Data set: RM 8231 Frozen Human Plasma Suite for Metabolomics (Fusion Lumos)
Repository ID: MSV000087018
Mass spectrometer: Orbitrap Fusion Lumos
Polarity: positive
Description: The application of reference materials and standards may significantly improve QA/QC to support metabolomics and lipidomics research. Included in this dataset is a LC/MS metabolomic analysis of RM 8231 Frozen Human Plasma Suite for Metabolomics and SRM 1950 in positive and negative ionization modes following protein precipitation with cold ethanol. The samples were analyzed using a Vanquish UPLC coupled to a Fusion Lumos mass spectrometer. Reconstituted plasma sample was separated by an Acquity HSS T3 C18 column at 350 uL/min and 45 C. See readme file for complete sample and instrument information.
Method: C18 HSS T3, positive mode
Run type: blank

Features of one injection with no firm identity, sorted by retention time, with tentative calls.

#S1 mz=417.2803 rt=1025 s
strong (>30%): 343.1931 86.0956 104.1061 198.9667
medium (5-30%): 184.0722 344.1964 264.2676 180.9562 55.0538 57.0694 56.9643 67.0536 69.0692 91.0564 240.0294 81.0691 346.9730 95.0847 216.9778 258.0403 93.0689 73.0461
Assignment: Fragments with one fitting formula: 104.1061 C5H14NO+, 95.0847 C7H11+, 93.0689 C7H9+, 86.0956 C5H12N+, 81.0691 C6H9+, 69.0692 C5H9+, 67.0536 C5H7+, 57.0694 C4H9+, 55.0538 C4H7+. Possible markers: 104.1061 (choline). Formula: undetermined. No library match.

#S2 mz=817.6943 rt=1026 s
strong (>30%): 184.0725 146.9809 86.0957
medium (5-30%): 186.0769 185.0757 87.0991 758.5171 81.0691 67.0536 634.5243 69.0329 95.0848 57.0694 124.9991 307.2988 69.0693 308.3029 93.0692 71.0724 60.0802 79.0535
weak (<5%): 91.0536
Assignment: Fragments with one fitting formula: 95.0848 C7H11+, 93.0692 C7H9+, 86.0957 C5H12N+, 81.0691 C6H9+, 79.0535 C6H7+, 69.0693 C5H9+, 69.0329 C4H5O+, 67.0536 C5H7+, 60.0802 C3H10N+, 57.0694 C4H9+. Formula: undetermined. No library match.

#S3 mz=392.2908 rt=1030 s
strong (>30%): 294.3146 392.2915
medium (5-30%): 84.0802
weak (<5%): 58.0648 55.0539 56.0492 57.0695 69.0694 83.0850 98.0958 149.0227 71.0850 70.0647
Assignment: Composition C20H43NO4P+; not identified further.

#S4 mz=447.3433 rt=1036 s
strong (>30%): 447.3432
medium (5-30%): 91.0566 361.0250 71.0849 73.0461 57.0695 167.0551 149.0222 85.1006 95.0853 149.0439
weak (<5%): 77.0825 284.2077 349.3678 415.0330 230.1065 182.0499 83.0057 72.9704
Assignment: Composition C26H48NaO4+; not identified further.

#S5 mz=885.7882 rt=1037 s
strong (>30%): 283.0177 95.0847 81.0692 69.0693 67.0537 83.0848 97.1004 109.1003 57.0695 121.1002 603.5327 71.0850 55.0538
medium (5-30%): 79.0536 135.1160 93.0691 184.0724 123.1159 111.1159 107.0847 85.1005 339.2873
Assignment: Composition C57H105O6+; not identified further. Class: Glycerolipids. Confidence 0.98.
Peak formulas, by exact mass: 339.2873 = C21H39O3+ | 184.0724 = C9H12O4+• | 135.1160 = C10H15+ | 123.1159 = C9H15+ | 121.1002 = C9H13+ | 111.1159 = C8H15+ | 109.1003 = C8H13+ | 107.0847 = C8H11+ | 97.1004 = C7H13+ | 95.0847 = C7H11+ | 93.0691 = C7H9+ | 85.1005 = C6H13+ | 83.0848 = C6H11+ | 81.0692 = C6H9+ | 79.0536 = C6H7+ | 71.0850 = C5H11+ | 69.0693 = C5H9+ | 67.0537 = C5H7+ | 57.0695 = C4H9+ | 55.0538 = C4H7+

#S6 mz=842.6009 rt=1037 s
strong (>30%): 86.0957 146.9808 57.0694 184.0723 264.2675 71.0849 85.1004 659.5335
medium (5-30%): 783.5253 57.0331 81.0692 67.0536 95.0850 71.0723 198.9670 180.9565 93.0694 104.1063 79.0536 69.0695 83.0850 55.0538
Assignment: Mass differences fit C3H9N to 783.5253. Fragments with one fitting formula: 104.1063 C5H14NO+, 95.0850 C7H11+, 93.0694 C7H9+, 86.0957 C5H12N+, 85.1004 C6H13+, 83.0850 C6H11+, 81.0692 C6H9+, 79.0536 C6H7+, 71.0849 C5H11+, 69.0695 C5H9+, 67.0536 C5H7+, 57.0694 C4H9+, 57.0331 C3H5O+, 55.0538 C4H7+. Formula: undetermined. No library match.

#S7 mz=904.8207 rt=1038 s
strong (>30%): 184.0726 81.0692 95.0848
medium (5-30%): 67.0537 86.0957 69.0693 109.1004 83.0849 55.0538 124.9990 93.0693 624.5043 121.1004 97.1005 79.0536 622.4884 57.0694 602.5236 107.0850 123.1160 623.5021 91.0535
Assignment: Fragments with one fitting formula: 123.1160 C9H15+, 121.1004 C9H13+, 109.1004 C8H13+, 107.0850 C8H11+, 97.1005 C7H13+, 95.0848 C7H11+, 93.0693 C7H9+, 91.0535 C7H7+, 86.0957 C5H12N+, 83.0849 C6H11+, 81.0692 C6H9+, 79.0536 C6H7+, 69.0693 C5H9+, 67.0537 C5H7+, 57.0694 C4H9+, 55.0538 C4H7+. Formula: undetermined. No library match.

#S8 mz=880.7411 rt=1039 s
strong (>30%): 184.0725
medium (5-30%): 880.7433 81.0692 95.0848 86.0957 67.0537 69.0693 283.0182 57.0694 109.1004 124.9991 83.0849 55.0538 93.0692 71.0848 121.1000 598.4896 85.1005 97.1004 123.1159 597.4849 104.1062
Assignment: Fragments with one fitting formula: 123.1159 C9H15+, 121.1000 C9H13+, 109.1004 C8H13+, 104.1062 C5H14NO+, 97.1004 C7H13+, 95.0848 C7H11+, 93.0692 C7H9+, 86.0957 C5H12N+, 85.1005 C6H13+, 83.0849 C6H11+, 81.0692 C6H9+, 71.0848 C5H11+, 69.0693 C5H9+, 67.0537 C5H7+, 57.0694 C4H9+, 55.0538 C4H7+. Formula: undetermined. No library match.

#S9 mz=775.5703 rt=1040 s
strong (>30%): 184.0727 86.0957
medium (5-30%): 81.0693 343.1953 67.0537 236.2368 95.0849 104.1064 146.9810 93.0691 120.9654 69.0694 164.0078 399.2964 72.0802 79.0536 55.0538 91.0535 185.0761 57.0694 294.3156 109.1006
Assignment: Fragments with one fitting formula: 109.1006 C8H13+, 104.1064 C5H14NO+, 95.0849 C7H11+, 93.0691 C7H9+, 91.0535 C7H7+, 86.0957 C5H12N+, 81.0693 C6H9+, 79.0536 C6H7+, 72.0802 C4H10N+, 69.0694 C5H9+, 67.0537 C5H7+, 57.0694 C4H9+, 55.0538 C4H7+. Possible markers: 104.1064 (choline). Formula: undetermined. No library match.

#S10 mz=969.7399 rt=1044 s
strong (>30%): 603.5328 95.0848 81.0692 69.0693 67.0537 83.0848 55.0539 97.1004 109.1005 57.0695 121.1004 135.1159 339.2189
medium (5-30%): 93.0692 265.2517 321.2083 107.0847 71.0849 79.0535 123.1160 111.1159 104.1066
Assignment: Fragments with one fitting formula: 135.1159 C10H15+, 123.1160 C9H15+, 121.1004 C9H13+, 111.1159 C8H15+, 109.1005 C8H13+, 107.0847 C8H11+, 104.1066 C5H14NO+, 97.1004 C7H13+, 95.0848 C7H11+, 93.0692 C7H9+, 83.0848 C6H11+, 81.0692 C6H9+, 79.0535 C6H7+, 71.0849 C5H11+, 69.0693 C5H9+, 67.0537 C5H7+, 57.0695 C4H9+, 55.0539 C4H7+. Formula: undetermined. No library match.

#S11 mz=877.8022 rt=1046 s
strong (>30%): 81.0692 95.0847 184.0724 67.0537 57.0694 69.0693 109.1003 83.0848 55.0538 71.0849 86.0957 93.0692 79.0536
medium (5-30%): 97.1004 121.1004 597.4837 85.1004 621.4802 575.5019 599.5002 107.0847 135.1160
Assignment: Fragments with one fitting formula: 135.1160 C10H15+, 121.1004 C9H13+, 109.1003 C8H13+, 107.0847 C8H11+, 97.1004 C7H13+, 95.0847 C7H11+, 93.0692 C7H9+, 86.0957 C5H12N+, 85.1004 C6H13+, 83.0848 C6H11+, 81.0692 C6H9+, 79.0536 C6H7+, 71.0849 C5H11+, 69.0693 C5H9+, 67.0537 C5H7+, 57.0694 C4H9+, 55.0538 C4H7+. Formula: undetermined. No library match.

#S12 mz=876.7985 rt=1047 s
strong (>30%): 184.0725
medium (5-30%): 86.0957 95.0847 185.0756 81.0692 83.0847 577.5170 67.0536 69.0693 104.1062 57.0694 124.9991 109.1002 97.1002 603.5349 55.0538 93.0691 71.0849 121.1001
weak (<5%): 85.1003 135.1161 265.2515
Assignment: Fragments with one fitting formula: 121.1001 C9H13+, 109.1002 C8H13+, 104.1062 C5H14NO+, 97.1002 C7H13+, 95.0847 C7H11+, 93.0691 C7H9+, 86.0957 C5H12N+, 83.0847 C6H11+, 81.0692 C6H9+, 71.0849 C5H11+, 69.0693 C5H9+, 67.0536 C5H7+, 57.0694 C4H9+, 55.0538 C4H7+. Formula: undetermined. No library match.

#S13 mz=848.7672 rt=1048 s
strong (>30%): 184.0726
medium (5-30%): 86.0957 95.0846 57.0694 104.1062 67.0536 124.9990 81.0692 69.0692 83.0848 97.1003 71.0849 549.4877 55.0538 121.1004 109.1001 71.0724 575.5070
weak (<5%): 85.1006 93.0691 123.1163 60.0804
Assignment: Fragments with one fitting formula: 121.1004 C9H13+, 109.1001 C8H13+, 104.1062 C5H14NO+, 97.1003 C7H13+, 95.0846 C7H11+, 86.0957 C5H12N+, 83.0848 C6H11+, 81.0692 C6H9+, 71.0849 C5H11+, 69.0692 C5H9+, 67.0536 C5H7+, 57.0694 C4H9+, 55.0538 C4H7+. Formula: undetermined. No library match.

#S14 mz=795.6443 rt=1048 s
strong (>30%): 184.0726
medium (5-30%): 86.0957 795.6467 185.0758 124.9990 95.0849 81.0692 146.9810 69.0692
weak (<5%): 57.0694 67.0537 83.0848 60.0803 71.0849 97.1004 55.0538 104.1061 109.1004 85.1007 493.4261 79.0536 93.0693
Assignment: Fragments with one fitting formula: 95.0849 C7H11+, 86.0957 C5H12N+, 81.0692 C6H9+, 69.0692 C5H9+. Formula: undetermined. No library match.

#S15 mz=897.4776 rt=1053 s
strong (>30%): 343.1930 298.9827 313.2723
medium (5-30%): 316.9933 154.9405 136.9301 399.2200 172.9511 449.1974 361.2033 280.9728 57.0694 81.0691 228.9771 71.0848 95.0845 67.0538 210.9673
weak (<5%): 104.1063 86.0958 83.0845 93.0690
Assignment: Fragments with one fitting formula: 95.0845 C7H11+, 81.0691 C6H9+, 71.0848 C5H11+, 67.0538 C5H7+, 57.0694 C4H9+. Formula: undetermined. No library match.

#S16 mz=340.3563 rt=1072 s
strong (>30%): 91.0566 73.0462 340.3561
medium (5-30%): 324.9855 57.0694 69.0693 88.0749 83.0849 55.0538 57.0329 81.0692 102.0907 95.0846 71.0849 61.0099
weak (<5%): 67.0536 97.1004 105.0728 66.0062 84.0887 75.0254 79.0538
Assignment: Best ion formula, uncertain: C22H46NO+. The call may need more than this one scan. Much of the strong signal is not assigned to this ion.

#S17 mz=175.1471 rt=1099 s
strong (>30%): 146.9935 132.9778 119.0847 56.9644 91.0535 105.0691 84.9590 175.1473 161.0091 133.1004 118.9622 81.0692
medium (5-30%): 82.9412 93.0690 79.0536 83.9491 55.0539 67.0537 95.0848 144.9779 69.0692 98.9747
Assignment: Composition C13H19+; not identified further. Much of the strong signal is not assigned to this ion.
